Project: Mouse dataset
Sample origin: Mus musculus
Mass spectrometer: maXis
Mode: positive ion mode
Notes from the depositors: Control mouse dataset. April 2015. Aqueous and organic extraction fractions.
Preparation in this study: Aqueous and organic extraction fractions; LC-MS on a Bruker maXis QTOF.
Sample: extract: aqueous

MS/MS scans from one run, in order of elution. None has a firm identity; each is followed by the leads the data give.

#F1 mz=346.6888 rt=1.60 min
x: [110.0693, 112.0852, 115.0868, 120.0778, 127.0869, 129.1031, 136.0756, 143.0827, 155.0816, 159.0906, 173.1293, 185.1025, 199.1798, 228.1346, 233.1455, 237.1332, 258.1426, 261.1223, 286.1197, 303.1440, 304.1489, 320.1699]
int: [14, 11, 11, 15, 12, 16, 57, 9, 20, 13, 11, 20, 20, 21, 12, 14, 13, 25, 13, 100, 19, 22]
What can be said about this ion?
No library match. No confident formula. Low-mass fragments fit 127.0869 C6H11N2O+, 115.0868 C5H11N2O+.

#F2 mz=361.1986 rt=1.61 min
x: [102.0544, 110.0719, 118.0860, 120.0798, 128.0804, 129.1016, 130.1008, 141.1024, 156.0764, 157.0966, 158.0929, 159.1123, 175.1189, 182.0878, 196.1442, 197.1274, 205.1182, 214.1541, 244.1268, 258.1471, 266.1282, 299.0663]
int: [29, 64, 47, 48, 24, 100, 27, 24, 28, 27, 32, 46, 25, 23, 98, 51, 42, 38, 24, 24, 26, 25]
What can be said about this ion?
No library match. No confident formula. Low-mass fragments fit 141.1024 C7H13N2O+, 118.0860 C5H12NO2+, 102.0544 C4H8NO2+.

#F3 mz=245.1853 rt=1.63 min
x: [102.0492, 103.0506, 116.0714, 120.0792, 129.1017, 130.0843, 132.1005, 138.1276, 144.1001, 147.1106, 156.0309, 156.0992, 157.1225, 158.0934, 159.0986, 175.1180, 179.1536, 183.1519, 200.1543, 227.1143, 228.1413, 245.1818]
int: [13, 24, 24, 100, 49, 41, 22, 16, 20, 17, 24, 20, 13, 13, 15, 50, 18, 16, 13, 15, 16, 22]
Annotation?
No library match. No confident formula. Low-mass fragments fit 157.1225 C9H17O2+, 138.1276 C9H16N+, 116.0714 C5H10NO2+.

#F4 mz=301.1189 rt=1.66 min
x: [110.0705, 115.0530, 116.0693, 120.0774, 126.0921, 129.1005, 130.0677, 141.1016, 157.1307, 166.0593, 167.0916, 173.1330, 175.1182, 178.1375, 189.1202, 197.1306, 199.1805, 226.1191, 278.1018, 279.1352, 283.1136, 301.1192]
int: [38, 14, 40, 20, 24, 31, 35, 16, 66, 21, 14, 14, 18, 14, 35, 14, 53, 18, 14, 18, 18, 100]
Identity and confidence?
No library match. No confident formula. Low-mass fragments fit 173.1330 C13H17+, 126.0921 C7H12NO+, 116.0693 C5H10NO2+, 110.0705 C5H8N3+.

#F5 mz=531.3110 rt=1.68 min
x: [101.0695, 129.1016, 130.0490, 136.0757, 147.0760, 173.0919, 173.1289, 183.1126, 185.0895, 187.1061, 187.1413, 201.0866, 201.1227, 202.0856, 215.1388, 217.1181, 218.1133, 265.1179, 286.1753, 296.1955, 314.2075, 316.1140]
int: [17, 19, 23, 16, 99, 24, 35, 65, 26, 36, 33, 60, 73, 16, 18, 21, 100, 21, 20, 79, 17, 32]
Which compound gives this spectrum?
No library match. No confident formula. Low-mass fragments fit 147.0760 C5H11N2O3+, 136.0757 C8H10NO+, 130.0490 C5H8NO3+.

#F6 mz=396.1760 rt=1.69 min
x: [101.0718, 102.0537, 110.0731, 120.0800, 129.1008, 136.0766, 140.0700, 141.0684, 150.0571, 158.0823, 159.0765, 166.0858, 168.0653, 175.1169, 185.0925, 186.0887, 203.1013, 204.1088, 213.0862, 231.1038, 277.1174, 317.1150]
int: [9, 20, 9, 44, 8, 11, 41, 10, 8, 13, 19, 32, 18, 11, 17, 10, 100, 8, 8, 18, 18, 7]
annotation: [null, null, null, null, null, null, "C7H10NO2+", null, null, null, "C6H11N2O3+", "C9H12NO2+", "C8H10NO3+", null, "C8H13N2O3+", null, "C8H15N2O4+ loss of C10H11NO3", null, "C9H13N2O4+ loss of C9H13NO3", "C17H13N+•", "C14H17N2O4+ loss of C4H9NO3", null]
What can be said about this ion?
C18H26N3O7+; most likely C18H25N3O7 as [M+H]+. No structure assigned. (p = 0.75).
Possible structures for C18H25N3O7 [M+H]+ (probability): Thr-Glu-Phe, CC(O)C(N)C(=O)NC(CCC(=O)O)C(=O)NC(Cc1ccccc1)C(=O)O 0.30; not listed 0.70

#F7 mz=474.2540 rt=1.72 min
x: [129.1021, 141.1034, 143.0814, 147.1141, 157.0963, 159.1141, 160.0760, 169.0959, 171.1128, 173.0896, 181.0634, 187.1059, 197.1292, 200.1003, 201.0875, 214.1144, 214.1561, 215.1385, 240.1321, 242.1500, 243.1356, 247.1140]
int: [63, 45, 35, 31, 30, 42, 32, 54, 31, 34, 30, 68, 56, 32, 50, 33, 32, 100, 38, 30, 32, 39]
annotation: [null, null, "C6H11N2O2+", null, "C7H13N2O2+", null, "C10H10NO+", "C8H13N2O2+", "C8H15N2O2+", null, null, null, "C10H17N2O2+", null, "C8H13N2O4+", null, null, "C10H19N2O3+", null, "C11H20N3O3+", "C14H17N3O+•", null]
Best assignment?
Best ion formula, uncertain: C20H36N5O8+. This spectrum alone may not be enough to confirm it. (p = 0.65).
Possible structures for C20H35N5O8 [M+H]+ (probability): CC(C)CC(NC(=O)C(NC(=O)C(N)CCC(=O)O)C(C)C)C(=O)NC(CC(N)=O)C(=O)O (in silico) 0.07; CCC(C)C(NC(=O)C(NC(=O)C(N)CCC(=O)O)C(C)C)C(=O)NC(CC(N)=O)C(=O)O (in silico) 0.03; not listed 0.90

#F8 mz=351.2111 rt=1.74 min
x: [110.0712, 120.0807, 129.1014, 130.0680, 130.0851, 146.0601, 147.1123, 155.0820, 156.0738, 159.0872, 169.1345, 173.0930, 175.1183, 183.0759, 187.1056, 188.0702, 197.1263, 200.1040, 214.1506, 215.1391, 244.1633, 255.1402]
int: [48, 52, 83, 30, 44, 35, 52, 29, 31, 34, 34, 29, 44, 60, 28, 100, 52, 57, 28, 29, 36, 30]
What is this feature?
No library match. No confident formula. Low-mass fragments fit 147.1123 C6H15N2O2+.

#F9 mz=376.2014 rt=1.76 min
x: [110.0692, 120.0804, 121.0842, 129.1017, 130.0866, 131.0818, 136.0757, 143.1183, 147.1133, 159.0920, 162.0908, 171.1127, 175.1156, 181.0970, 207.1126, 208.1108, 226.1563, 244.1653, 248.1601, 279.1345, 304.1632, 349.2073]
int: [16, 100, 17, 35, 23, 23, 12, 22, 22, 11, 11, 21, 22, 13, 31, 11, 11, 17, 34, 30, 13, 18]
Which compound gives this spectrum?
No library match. No confident formula. Low-mass fragments fit 143.1183 C7H15N2O+, 136.0757 C8H10NO+, 130.0866 C6H12NO2+.

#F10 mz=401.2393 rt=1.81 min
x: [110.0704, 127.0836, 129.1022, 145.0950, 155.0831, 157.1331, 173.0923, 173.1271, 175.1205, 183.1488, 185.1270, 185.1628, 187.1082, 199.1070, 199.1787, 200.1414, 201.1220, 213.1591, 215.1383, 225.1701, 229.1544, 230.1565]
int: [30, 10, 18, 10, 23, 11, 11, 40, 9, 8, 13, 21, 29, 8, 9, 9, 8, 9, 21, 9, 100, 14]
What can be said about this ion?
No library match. No confident formula. Low-mass fragments fit 110.0704 C5H8N3+.

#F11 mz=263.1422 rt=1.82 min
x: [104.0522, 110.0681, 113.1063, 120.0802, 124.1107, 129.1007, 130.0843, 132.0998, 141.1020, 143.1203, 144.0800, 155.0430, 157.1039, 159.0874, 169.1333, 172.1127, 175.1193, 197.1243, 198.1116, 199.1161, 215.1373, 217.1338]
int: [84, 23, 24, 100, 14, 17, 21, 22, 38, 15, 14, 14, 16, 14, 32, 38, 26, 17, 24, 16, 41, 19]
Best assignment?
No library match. Candidate ion formulas, none certain: C11H23N2O3S+ (score 0.81, explains 57%). If right, neutral C11H22N2O3S, [M+H]+. If C11H23N2O3S+: assigned ions: 215.1373 C10H19N2O3+, 198.1116 C10H16NO3+, 169.1333 C9H17N2O+, 157.1039 C9H17S+, 144.0800 C10H10N+, 141.1020 C7H13N2O+, 113.1063 C6H13N2+, 104.0522 C4H10NS+.

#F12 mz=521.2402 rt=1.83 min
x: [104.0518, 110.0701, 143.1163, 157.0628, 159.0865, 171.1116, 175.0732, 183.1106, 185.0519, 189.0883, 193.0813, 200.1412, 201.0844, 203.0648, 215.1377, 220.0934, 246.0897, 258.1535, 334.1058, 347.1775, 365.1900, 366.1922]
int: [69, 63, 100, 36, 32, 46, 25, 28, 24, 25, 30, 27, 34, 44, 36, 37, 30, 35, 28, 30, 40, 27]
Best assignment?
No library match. No confident formula.

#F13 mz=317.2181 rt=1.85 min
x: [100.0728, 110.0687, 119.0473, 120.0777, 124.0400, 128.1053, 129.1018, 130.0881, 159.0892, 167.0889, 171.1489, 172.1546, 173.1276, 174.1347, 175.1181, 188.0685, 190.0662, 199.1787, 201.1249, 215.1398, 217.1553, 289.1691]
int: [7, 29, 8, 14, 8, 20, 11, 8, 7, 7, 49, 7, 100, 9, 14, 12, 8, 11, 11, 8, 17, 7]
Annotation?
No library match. Candidate ion formulas, none certain: C14H29N4O4+ (score 0.12, explains 66%).

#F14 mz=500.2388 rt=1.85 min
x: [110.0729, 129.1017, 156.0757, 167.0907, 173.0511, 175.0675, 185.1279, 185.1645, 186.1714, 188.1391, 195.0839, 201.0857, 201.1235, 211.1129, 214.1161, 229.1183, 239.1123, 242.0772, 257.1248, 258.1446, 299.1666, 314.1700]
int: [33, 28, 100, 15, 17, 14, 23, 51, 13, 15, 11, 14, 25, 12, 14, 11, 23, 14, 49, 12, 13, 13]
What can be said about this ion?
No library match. No confident formula. Low-mass fragments fit 156.0757 C6H10N3O2+.

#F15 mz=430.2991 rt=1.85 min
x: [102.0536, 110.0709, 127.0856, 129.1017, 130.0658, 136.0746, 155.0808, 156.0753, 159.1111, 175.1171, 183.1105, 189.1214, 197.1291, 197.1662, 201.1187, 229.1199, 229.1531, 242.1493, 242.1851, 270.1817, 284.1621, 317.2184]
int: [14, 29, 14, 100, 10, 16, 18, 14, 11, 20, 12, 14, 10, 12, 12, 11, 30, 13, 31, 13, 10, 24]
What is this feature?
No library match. No confident formula. Low-mass fragments fit 130.0658 C9H8N+.

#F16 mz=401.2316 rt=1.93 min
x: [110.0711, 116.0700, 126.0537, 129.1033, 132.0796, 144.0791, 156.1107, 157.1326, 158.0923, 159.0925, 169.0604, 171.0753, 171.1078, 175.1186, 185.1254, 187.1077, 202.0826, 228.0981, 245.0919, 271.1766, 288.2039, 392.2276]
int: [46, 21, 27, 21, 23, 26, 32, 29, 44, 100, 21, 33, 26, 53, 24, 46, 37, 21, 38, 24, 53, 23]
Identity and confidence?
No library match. No confident formula. Low-mass fragments fit 116.0700 C5H10NO2+.

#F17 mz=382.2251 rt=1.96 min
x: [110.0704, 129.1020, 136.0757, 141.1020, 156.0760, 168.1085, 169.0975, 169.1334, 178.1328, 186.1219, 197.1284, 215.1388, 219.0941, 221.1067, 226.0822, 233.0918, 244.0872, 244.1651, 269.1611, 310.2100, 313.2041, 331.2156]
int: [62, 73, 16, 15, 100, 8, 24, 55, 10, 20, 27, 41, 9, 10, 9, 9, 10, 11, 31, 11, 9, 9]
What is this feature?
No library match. No confident formula. Low-mass fragments fit 156.0760 C6H10N3O2+, 136.0757 C8H10NO+, 110.0704 C5H8N3+.

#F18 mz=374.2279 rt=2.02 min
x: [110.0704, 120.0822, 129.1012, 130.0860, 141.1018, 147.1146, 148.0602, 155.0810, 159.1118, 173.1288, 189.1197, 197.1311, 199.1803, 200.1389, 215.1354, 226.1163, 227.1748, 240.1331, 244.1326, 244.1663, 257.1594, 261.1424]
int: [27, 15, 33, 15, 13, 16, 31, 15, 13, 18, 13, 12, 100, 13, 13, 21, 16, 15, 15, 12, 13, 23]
annotation: ["C5H8N3+", null, null, "C6H12NO2+", "C7H13N2O+", null, "C5H10NO4+", "C7H11N2O2+", "C7H15N2O2+", "C8H17N2O2+", null, "C15H17+ loss of C2H15N3O6", "C11H23N2O+ loss of C6H9NO5", "C9H18N3O2+ loss of C8H14O4", null, null, "C12H23N2O2+ loss of C5H9NO4", "C11H18N3O3+ loss of C6H14O3", "C15H18NO2+ loss of C2H14N2O4", null, null, "C11H21N2O5+ loss of C6H11NO"]
What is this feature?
Tentatively Ile-Leu-Glu, CCC(C)C(N)C(=O)NC(CC(C)C)C(=O)NC(CCC(=O)O)C(=O)O or a related isomer (C17H31N3O6, [M+H]+). (p = 0.51).
Possible structures for C17H31N3O6 [M+H]+ (probability): Leu-Leu-Glu, CC(C)CC(N)C(=O)NC(CC(C)C)C(=O)NC(CCC(=O)O)C(=O)O 0.10; Ile-Leu-Glu, CCC(C)C(N)C(=O)NC(CC(C)C)C(=O)NC(CCC(=O)O)C(=O)O 0.06; Leu-Ile-Glu, CCC(C)C(NC(=O)C(N)CC(C)C)C(=O)NC(CCC(=O)O)C(=O)O 0.03; Ile-Ile-Glu, CCC(C)C(N)C(=O)NC(C(=O)NC(CCC(=O)O)C(=O)O)C(C)CC 0.03; not listed 0.78

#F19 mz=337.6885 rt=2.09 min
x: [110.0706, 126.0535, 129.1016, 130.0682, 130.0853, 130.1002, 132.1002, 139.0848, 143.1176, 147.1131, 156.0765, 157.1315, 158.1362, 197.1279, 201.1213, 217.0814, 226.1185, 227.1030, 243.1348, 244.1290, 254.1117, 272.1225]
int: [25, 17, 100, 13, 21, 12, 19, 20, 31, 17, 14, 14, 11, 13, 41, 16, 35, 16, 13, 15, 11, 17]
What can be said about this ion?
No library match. No confident formula. Low-mass fragments fit 110.0706 C5H8N3+.

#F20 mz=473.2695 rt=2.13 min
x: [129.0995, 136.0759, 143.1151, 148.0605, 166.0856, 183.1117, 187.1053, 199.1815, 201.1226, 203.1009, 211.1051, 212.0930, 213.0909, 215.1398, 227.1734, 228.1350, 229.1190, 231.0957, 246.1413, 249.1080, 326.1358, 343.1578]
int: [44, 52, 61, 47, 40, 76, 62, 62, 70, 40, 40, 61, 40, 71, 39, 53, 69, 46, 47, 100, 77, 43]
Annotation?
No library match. No confident formula. Low-mass fragments fit 136.0759 C8H10NO+.

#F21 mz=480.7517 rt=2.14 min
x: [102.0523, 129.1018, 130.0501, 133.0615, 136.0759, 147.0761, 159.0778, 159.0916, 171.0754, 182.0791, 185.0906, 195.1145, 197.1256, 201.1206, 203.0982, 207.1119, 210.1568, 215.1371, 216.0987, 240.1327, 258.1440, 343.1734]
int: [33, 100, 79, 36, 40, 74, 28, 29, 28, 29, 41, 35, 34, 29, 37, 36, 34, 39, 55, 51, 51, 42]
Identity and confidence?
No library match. No confident formula. Low-mass fragments fit 171.0754 C7H11N2O3+, 147.0761 C5H11N2O3+, 136.0759 C8H10NO+, 130.0501 C5H8NO3+.

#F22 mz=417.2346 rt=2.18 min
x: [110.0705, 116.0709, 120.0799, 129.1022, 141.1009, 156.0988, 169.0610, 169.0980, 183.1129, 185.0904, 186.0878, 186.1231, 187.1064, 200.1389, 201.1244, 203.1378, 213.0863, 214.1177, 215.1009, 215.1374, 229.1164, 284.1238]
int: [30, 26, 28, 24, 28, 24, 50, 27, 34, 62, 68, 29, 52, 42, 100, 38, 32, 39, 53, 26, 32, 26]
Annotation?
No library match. No confident formula. Low-mass fragments fit 116.0709 C5H10NO2+, 110.0705 C5H8N3+.
